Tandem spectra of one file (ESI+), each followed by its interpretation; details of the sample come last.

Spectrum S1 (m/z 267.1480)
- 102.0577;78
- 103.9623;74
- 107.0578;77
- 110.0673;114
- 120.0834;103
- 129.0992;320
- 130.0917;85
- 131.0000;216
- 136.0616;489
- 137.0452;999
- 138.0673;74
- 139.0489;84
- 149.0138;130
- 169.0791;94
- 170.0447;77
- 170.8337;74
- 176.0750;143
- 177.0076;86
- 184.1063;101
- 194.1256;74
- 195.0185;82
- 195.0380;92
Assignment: Ion formula probably C17H19N2O+. A better scan would help confirm this. Much of the strong signal is not assigned to this ion. RT 0.8 min.

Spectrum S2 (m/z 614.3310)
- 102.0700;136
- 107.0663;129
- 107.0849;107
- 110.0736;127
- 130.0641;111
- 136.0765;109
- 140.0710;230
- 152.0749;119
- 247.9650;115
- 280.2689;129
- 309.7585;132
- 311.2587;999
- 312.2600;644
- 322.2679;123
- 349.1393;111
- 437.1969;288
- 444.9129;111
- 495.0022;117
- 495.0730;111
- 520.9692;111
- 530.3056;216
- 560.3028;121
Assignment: Low-mass fragments fit 140.0710 C7H10NO2+, 136.0765 C8H10NO+, 107.0849 C8H11+. Formula: undetermined. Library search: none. RT 6.1 min.

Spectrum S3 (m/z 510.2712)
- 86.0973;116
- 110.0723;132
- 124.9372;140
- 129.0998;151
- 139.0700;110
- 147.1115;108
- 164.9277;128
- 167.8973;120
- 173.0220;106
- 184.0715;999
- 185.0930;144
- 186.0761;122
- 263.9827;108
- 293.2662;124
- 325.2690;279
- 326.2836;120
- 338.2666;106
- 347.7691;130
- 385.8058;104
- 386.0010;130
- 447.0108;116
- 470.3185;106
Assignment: Low-mass fragments fit 147.1115 C6H15N2O2+, 86.0973 C5H12N+. Formula: undetermined. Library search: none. RT 6.6 min.

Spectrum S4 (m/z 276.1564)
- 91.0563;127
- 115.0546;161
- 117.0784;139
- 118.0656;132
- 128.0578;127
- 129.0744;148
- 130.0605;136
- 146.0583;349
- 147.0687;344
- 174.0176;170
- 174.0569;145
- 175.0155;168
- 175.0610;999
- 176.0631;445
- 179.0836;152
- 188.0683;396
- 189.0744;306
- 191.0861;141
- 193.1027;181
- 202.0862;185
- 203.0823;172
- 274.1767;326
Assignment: Formula: undetermined. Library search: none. RT 11.0 min.

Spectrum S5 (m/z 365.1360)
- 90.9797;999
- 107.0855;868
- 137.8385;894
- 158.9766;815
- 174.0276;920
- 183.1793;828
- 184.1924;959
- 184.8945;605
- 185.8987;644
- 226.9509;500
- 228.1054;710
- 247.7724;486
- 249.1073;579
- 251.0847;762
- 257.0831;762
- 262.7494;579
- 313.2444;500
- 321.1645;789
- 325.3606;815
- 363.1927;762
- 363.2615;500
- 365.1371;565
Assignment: Ion formula probably C20H22NaO5+. Much of the strong signal is not assigned to this ion. RT 12.8 min.

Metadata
Study organism: Homo sapiens
Mass spectrometer: maXis
Preparation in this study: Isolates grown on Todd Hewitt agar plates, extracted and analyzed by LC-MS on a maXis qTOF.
Medium: Todd Hewitt agar
Material: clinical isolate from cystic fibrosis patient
Title: CF Strains Todd Hewitt Agar
